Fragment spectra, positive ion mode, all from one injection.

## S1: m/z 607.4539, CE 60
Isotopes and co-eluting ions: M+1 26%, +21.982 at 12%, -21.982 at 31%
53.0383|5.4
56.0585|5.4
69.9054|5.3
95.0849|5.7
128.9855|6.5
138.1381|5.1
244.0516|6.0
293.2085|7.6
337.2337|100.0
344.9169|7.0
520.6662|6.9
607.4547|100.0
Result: Best ion formula, uncertain: C34H64NaO7+. A better scan would help confirm this. Eluted at 9.5 min.

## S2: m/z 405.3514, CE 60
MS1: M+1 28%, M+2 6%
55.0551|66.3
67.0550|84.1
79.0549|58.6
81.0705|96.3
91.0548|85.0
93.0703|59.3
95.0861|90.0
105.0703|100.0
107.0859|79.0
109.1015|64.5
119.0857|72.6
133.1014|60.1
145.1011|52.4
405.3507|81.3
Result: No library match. Formula candidates: C30H45+ (score 0.84, explains 78%). Under C30H45+: assigned ions: 145.1011 C11H13+, 133.1014 C10H13+, 119.0857 C9H11+, 109.1015 C8H13+, 107.0859 C8H11+, 105.0703 C8H9+, 95.0861 C7H11+, 93.0703 C7H9+, 91.0548 C7H7+, 81.0705 C6H9+, 79.0549 C6H7+, 67.0550 C5H7+, 55.0551 C4H7+. Eluted at 9.8 min.

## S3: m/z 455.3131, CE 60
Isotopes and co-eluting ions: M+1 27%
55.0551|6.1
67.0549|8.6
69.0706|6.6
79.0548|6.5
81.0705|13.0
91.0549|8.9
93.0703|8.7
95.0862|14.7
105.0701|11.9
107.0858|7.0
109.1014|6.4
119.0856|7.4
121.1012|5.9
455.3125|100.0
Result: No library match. Formula candidates: C22H48O7P+ (score 0.56, explains 75%); C27H44NaO4+ (score 0.20, explains 75%). The first would be C22H47O7P as [M+H]+. Under C22H48O7P+: assigned ions: 121.1012 C9H13+, 119.0856 C9H11+, 109.1014 C8H13+, 107.0858 C8H11+, 105.0701 C8H9+, 95.0862 C7H11+, 93.0703 C7H9+, 91.0549 C7H7+, 81.0705 C6H9+, 79.0548 C6H7+, 69.0706 C5H9+, 67.0549 C5H7+, 55.0551 C4H7+. Eluted at 9.3 min.

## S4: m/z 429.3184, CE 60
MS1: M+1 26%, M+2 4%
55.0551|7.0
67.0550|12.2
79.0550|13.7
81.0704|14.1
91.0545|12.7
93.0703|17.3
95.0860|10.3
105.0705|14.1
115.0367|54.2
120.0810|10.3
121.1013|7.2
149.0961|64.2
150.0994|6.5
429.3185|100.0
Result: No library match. No confident formula. Fragments with one fitting formula: 121.1013 C9H13+, 120.0810 C8H10N+, 105.0705 C8H9+, 95.0860 C7H11+, 93.0703 C7H9+, 91.0545 C7H7+, 81.0704 C6H9+, 79.0550 C6H7+, 67.0550 C5H7+. Eluted at 9.4 min.

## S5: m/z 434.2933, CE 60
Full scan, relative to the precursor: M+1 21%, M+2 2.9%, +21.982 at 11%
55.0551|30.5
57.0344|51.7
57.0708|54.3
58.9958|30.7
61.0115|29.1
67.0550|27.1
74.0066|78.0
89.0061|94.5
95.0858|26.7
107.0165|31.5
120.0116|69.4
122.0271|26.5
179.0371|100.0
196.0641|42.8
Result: Ion C22H44NO5S+, likely [M+H]+ of C22H43NO5S; structure open. Likely class: Carboxylic acids and derivatives. Eluted at 9.0 min.
Ranked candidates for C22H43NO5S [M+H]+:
  50% CCCCCCCCCCCCCCCC(=O)NC(CSCC(O)CO)C(=O)O
  9% CCCCCCCCCCCCCCCC(=O)NC(CSC(CO)CO)C(=O)O
  41% none of these
Peaks:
  55.0551 C4H7+
  57.0344 C3H5O+
  57.0708 C4H9+
  58.9958 C2H3S+
  61.0115 C2H5S+
  67.0550 C5H7+
  74.0066 C2H4NS+
  89.0061 C3H5OS+
  95.0858 C7H11+
  107.0165 C3H7O2S+
  120.0116 C3H6NO2S+
  122.0271 C3H8NO2S+
  196.0641 C6H14NO4S+

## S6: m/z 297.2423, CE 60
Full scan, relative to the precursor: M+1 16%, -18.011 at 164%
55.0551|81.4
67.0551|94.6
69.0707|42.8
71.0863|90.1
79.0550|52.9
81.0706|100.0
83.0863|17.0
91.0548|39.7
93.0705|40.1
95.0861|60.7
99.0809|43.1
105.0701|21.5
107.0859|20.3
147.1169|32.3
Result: Tentatively the lipid FA 18:2;O (C18H32O3, [M+H]+). Eluted at 9.1 min.
Peaks:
  55.0551 C4H7+
  67.0551 C5H7+
  69.0707 C5H9+
  71.0863 C5H11+
  79.0550 C6H7+
  81.0706 C6H9+
  83.0863 C6H11+
  91.0548 C7H7+
  93.0705 C7H9+
  95.0861 C7H11+
  99.0809 C6H11O+
  105.0701 C8H9+
  107.0859 C8H11+
  147.1169 C11H15+

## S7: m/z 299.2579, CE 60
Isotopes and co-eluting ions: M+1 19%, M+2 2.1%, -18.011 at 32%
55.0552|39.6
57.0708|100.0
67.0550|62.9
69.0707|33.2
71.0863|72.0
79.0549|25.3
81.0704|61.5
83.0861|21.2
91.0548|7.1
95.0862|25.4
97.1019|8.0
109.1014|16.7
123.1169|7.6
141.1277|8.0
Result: Ion C18H35O3+, likely [M+H]+ of C18H34O3; structure open. Likely class: Fatty Acyls. Eluted at 9.7 min.
Ranked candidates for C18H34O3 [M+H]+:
  30% 9-Oxooctadecanoic acid, CCCCCCCCCC(=O)CCCCCCCC(=O)O
  5% 10-Oxooctadecanoic acid, CCCCCCCCC(=O)CCCCCCCCC(=O)O
  4% FA 18:1+1O, CCCCCCCCC1OC1CCCCCCCC(=O)O
  61% none of these
Peaks:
  55.0552 C4H7+
  57.0708 C4H9+
  67.0550 C5H7+
  69.0707 C5H9+
  71.0863 C5H11+
  79.0549 C6H7+
  81.0704 C6H9+
  83.0861 C6H11+
  91.0548 C7H7+
  95.0862 C7H11+
  97.1019 C7H13+
  109.1014 C8H13+
  123.1169 C9H15+
  141.1277 C9H17O+

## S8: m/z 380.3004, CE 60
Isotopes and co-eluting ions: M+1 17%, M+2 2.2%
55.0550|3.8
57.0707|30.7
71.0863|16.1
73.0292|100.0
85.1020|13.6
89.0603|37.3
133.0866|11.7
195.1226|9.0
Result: Ion C19H42NO6+, likely [M+NH4]+ of C19H38O6; structure open. Eluted at 9.7 min.
Peaks:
  57.0707 C4H9+
  71.0863 C5H11+
  73.0292 C3H5O2+
  85.1020 C6H13+
  89.0603 C4H9O2+
  133.0866 C6H13O3+
  195.1226 C8H19O5+

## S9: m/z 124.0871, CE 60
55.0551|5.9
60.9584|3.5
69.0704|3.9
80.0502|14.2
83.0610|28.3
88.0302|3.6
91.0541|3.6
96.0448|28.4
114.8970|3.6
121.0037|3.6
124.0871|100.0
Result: Composition C6H10N3+; not identified further. A better scan would help confirm this. Eluted at 9.1 min.
Peaks:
  55.0551 C4H7+
  69.0704 C5H9+
  80.0502 C5H6N+
  83.0610 C4H7N2+
  124.0871 C6H10N3+ (precursor)

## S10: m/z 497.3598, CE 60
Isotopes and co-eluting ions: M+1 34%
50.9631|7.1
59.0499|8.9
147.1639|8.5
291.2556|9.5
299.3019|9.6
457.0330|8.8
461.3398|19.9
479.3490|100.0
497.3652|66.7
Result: Best ion formula, uncertain: C30H50NaO4+. A better scan would help confirm this. Eluted at 9.9 min.

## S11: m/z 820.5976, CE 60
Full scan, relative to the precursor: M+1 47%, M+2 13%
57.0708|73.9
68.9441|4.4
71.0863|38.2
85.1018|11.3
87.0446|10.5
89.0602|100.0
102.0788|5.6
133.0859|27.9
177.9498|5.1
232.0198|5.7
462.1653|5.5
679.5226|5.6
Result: Ion C40H86NO15+, likely [M+NH4]+ of C40H82O15; structure open. Eluted at 9.7 min.
Ranked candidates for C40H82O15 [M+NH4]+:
  30% CCCCCCCCCCCCOCCOCCOCCOCCOCCOCCOCCOCCOCCOCCOCCOCCOCCOCCO
  70% none of these
Peaks:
  57.0708 C4H9+
  71.0863 C5H11+
  85.1018 C6H13+
  87.0446 C4H7O2+
  89.0602 C4H9O2+
  133.0859 C6H13O3+

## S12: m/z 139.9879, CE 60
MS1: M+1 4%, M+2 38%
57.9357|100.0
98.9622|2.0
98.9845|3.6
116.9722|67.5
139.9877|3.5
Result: Likely inorganic or metal-containing ion. Eluted at 9.0 min.

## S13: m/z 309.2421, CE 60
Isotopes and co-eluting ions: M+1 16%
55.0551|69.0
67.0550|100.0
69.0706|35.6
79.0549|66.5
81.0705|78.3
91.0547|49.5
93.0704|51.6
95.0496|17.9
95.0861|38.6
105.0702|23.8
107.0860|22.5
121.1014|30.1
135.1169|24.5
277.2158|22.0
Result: Tentatively the lipid MG 16:2 (C19H34O4, [M+H-H2O]+). Eluted at 9.6 min.
Peaks:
  55.0551 C4H7+
  67.0550 C5H7+
  69.0706 C5H9+
  79.0549 C6H7+
  81.0705 C6H9+
  91.0547 C7H7+
  93.0704 C7H9+
  95.0496 C6H7O+
  95.0861 C7H11+
  105.0702 C8H9+
  107.0860 C8H11+
  121.1014 C9H13+
  135.1169 C10H15+

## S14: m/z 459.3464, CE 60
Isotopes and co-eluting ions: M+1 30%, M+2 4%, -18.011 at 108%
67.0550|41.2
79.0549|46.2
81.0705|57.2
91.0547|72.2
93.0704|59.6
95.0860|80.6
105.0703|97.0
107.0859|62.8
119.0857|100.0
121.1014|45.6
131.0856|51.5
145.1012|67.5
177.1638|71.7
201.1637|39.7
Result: Ion C29H47O4+, likely [M+H]+ of C29H46O4; structure open. Likely class: Prenol lipids. Eluted at 8.9 min.
Peaks:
  67.0550 C5H7+
  79.0549 C6H7+
  81.0705 C6H9+
  91.0547 C7H7+
  93.0704 C7H9+
  95.0860 C7H11+
  105.0703 C8H9+
  107.0859 C8H11+
  119.0857 C9H11+
  121.1014 C9H13+
  131.0856 C10H11+
  145.1012 C11H13+
  177.1638 C13H21+
  201.1637 C15H21+

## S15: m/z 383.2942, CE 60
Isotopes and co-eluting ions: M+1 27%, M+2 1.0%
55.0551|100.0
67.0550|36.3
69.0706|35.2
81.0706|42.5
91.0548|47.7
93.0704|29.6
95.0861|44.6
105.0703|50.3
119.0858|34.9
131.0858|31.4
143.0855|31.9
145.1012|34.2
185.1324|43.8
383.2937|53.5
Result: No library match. No confident formula. Fragments with one fitting formula: 131.0858 C10H11+, 119.0858 C9H11+, 105.0703 C8H9+, 95.0861 C7H11+, 93.0704 C7H9+, 91.0548 C7H7+, 81.0706 C6H9+, 69.0706 C5H9+. Eluted at 8.8 min.

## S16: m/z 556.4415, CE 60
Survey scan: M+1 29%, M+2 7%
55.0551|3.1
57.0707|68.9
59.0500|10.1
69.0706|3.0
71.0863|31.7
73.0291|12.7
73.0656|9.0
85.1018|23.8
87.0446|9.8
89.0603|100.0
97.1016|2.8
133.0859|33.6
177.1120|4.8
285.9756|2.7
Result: Likely Octaethylene glycol monododecyl ether, CCCCCCCCCCCCOCCOCCOCCOCCOCCOCCOCCOCCO or a close isomer (C28H58O9, [M+NH4]+). Eluted at 10.0 min.
Ranked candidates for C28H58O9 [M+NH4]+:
  74% Octaethylene glycol monododecyl ether, CCCCCCCCCCCCOCCOCCOCCOCCOCCOCCOCCOCCO
  26% none of these
Peaks:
  57.0707 C4H9+
  59.0500 C3H7O+
  71.0863 C5H11+
  73.0291 C3H5O2+
  73.0656 C4H9O+
  85.1018 C6H13+
  87.0446 C4H7O2+
  89.0603 C4H9O2+
  133.0859 C6H13O3+
  177.1120 C8H17O4+

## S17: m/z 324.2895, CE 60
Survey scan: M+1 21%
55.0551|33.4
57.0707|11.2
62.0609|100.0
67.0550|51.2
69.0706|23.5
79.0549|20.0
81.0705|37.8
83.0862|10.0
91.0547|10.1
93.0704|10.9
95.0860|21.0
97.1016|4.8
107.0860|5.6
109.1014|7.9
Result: Tentatively the lipid NAE 18:2 (C20H37NO2, [M+H]+). Eluted at 9.4 min.
Peaks:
  55.0551 C4H7+
  57.0707 C4H9+
  62.0609 C2H8NO+
  67.0550 C5H7+
  69.0706 C5H9+
  79.0549 C6H7+
  81.0705 C6H9+
  83.0862 C6H11+
  91.0547 C7H7+
  93.0704 C7H9+
  95.0860 C7H11+
  97.1016 C7H13+
  107.0860 C8H11+
  109.1014 C8H13+

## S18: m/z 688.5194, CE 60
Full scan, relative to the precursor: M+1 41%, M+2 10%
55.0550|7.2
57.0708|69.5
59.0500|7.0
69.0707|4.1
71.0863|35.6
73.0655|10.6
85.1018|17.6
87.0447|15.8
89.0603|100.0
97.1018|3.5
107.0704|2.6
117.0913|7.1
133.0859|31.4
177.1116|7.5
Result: [M+NH4]+ of C34H70O12; a weak lead is CCCCCCCCCCCCOCCOCCOCCOCCOCCOCCOCCOCCOCCOCCOCCO or something close to it. Likely class: Organooxygen compounds. Eluted at 9.9 min.
Ranked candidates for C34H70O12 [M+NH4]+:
  57% CCCCCCCCCCCCOCCOCCOCCOCCOCCOCCOCCOCCOCCOCCOCCO
  43% none of these
Peaks:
  55.0550 C4H7+
  57.0708 C4H9+
  59.0500 C3H7O+
  69.0707 C5H9+
  71.0863 C5H11+
  73.0655 C4H9O+
  85.1018 C6H13+
  87.0447 C4H7O2+
  89.0603 C4H9O2+
  117.0913 C6H13O2+
  133.0859 C6H13O3+

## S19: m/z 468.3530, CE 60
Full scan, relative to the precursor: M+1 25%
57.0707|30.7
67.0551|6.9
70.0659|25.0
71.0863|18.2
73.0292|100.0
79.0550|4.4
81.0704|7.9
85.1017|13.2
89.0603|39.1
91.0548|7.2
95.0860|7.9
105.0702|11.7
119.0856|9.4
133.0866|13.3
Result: Best ion formula, uncertain: C23H50NO8+. This spectrum alone may not be enough to confirm it. Eluted at 9.5 min.
Peaks:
  57.0707 C4H9+
  67.0551 C5H7+
  71.0863 C5H11+
  73.0292 C3H5O2+
  79.0550 C6H7+
  81.0704 C6H9+
  85.1017 C6H13+
  89.0603 C4H9O2+
  91.0548 C7H7+
  95.0860 C7H11+
  105.0702 C8H9+
  119.0856 C9H11+
  133.0866 C6H13O3+

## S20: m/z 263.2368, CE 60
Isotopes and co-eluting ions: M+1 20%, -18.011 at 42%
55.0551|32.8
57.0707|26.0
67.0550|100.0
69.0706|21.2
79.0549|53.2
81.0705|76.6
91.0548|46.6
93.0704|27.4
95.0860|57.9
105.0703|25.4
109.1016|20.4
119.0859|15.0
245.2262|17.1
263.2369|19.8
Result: Composition C18H31O+; not identified further. Eluted at 9.6 min.
Peaks:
  55.0551 C4H7+
  57.0707 C4H9+
  67.0550 C5H7+
  69.0706 C5H9+
  79.0549 C6H7+
  81.0705 C6H9+
  91.0548 C7H7+
  93.0704 C7H9+
  95.0860 C7H11+
  105.0703 C8H9+
  109.1016 C8H13+
  119.0859 C9H11+
  263.2369 C18H31O+ (precursor)

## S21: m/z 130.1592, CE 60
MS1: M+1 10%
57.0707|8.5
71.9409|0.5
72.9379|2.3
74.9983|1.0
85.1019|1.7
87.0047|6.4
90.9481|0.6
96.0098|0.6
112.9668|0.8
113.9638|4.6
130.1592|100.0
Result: Best ion formula, uncertain: C8H20N+. Eluted at 9.1 min.

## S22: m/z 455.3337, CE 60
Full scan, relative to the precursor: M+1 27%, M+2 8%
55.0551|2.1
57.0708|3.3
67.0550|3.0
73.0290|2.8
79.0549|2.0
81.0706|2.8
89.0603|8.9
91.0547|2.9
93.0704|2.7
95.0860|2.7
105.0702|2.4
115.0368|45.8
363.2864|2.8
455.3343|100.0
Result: Ion C24H48NaO6+, likely [M+Na]+ of C24H48O6; structure open. A better scan would help confirm this. Eluted at 9.6 min.
Peaks:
  55.0551 C4H7+
  57.0708 C4H9+
  67.0550 C5H7+
  73.0290 C3H5O2+
  79.0549 C6H7+
  81.0706 C6H9+
  91.0547 C7H7+
  93.0704 C7H9+
  95.0860 C7H11+
  105.0702 C8H9+
  115.0368 C3H8NaO3+
  455.3343 C24H48NaO6+ (precursor)

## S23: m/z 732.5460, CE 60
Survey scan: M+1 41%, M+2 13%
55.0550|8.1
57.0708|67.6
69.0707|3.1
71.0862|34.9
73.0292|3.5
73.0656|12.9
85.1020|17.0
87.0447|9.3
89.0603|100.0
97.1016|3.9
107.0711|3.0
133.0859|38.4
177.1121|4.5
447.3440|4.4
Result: [M+NH4]+ of C36H74O13; a weak lead is CCCCCCCCCCCCOCCOCCOCCOCCOCCOCCOCCOCCOCCOCCOCCOCCO or something close to it. Likely class: Organooxygen compounds. Eluted at 9.8 min.
Ranked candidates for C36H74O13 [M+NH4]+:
  55% CCCCCCCCCCCCOCCOCCOCCOCCOCCOCCOCCOCCOCCOCCOCCOCCO
  45% none of these
Peaks:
  55.0550 C4H7+
  57.0708 C4H9+
  71.0862 C5H11+
  73.0656 C4H9O+
  85.1020 C6H13+
  87.0447 C4H7O2+
  89.0603 C4H9O2+
  133.0859 C6H13O3+
  177.1121 C8H17O4+

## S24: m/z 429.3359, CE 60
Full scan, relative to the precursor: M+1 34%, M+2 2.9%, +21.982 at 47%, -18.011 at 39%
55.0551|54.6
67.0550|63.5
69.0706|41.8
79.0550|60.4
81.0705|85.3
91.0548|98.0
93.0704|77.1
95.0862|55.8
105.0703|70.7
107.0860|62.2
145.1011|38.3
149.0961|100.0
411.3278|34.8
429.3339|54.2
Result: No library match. No confident formula. Losses from the precursor: H2O to 411.3278. Fragments with one fitting formula: 107.0860 C8H11+, 105.0703 C8H9+, 95.0862 C7H11+, 93.0704 C7H9+, 91.0548 C7H7+, 81.0705 C6H9+, 79.0550 C6H7+, 69.0706 C5H9+, 67.0550 C5H7+. Eluted at 10.0 min.

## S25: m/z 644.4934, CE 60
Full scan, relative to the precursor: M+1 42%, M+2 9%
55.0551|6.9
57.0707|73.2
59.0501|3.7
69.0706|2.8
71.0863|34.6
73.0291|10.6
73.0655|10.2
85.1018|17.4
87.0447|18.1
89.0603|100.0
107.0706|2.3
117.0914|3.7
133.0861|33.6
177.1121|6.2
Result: [M+NH4]+ of C32H66O11; a weak lead is CCCCCCCCCCCCOCCOCCOCCOCCOCCOCCOCCOCCOCCOCCO or something close to it. Likely class: Organooxygen compounds. Eluted at 9.9 min.
Ranked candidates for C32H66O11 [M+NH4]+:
  53% CCCCCCCCCCCCOCCOCCOCCOCCOCCOCCOCCOCCOCCOCCO
  47% none of these
Peaks:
  55.0551 C4H7+
  57.0707 C4H9+
  71.0863 C5H11+
  73.0291 C3H5O2+
  73.0655 C4H9O+
  85.1018 C6H13+
  87.0447 C4H7O2+
  89.0603 C4H9O2+
  133.0861 C6H13O3+
  177.1121 C8H17O4+

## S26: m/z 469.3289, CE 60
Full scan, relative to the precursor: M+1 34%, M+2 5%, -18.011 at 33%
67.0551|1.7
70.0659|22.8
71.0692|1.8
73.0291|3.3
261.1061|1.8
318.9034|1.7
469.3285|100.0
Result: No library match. No confident formula. Fragments with one fitting formula: 73.0291 C3H5O2+, 70.0659 C4H8N+. Eluted at 9.9 min.

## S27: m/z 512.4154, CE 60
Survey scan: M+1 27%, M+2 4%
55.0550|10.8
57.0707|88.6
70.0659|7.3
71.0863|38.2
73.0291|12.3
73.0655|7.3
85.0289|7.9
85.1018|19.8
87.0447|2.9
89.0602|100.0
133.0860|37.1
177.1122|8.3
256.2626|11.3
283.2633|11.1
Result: [M+NH4]+ of C26H54O8; a weak lead is Dodecylheptaglycol, CCCCCCCCCCCCOCCOCCOCCOCCOCCOCCOCCO or something close to it. Likely class: Organooxygen compounds. Eluted at 10.0 min.
Ranked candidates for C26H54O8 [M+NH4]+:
  51% Dodecylheptaglycol, CCCCCCCCCCCCOCCOCCOCCOCCOCCOCCOCCO
  49% none of these
Peaks:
  55.0550 C4H7+
  57.0707 C4H9+
  71.0863 C5H11+
  73.0291 C3H5O2+
  73.0655 C4H9O+
  85.0289 C4H5O2+
  85.1018 C6H13+
  89.0602 C4H9O2+
  133.0860 C6H13O3+
  177.1122 C8H17O4+

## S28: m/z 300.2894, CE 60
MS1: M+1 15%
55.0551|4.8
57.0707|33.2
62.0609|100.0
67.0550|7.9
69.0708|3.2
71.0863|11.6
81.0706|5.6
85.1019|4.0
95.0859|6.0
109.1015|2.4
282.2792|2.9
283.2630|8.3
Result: Likely Palmitoylethanolamide, CCCCCCCCCCCCCCCC(=O)NCCO or a close isomer (C18H37NO2, [M+H]+). Eluted at 10.1 min.
Ranked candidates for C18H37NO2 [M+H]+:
  88% Palmitoylethanolamide, CCCCCCCCCCCCCCCC(=O)NCCO
  12% none of these
Peaks:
  55.0551 C4H7+
  57.0707 C4H9+
  62.0609 C2H8NO+
  67.0550 C5H7+
  71.0863 C5H11+
  81.0706 C6H9+
  95.0859 C7H11+

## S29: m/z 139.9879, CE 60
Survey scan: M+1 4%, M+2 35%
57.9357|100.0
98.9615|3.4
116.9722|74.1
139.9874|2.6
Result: Likely inorganic or metal-containing ion. Eluted at 9.8 min.

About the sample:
Species: Rattus norvegicus
MS platform: Thermo Q Exactive Orbitrap
Preparation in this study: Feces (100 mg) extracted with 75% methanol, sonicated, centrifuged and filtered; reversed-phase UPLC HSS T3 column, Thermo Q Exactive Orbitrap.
Dose: 100 mg/kg body weight
Material: feces
Health: CCl4-induced liver fibrosis
Time: 2 weeks
Sample: treatment: 40% CCl4 + corn oil(Two times each week)
Dataset: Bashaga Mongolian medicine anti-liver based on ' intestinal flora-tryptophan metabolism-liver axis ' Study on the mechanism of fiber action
